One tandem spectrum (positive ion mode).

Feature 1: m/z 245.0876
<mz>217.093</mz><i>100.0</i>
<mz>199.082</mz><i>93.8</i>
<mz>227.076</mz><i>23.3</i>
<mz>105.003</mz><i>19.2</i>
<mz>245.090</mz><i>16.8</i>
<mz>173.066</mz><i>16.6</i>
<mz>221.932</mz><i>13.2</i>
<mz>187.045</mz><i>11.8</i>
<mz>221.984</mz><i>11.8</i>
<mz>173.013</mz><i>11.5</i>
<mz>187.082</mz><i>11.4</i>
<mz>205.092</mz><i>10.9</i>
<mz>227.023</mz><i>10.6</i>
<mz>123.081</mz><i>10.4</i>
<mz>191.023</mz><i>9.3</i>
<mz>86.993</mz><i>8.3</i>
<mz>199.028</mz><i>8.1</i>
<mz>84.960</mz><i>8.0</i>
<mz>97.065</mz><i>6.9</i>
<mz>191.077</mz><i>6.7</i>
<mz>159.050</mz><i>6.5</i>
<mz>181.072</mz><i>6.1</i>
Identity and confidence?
Precursor loses H2O to 227.076, CO to 217.093, CH2O2 to 199.082. RT 0.7 min.

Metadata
Study organism: Homo sapiens
Acquired on: Q Exactive
Study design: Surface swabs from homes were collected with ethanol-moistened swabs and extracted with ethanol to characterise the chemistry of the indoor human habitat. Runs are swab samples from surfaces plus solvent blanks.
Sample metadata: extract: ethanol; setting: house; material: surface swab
Title: Homechem LCMS data
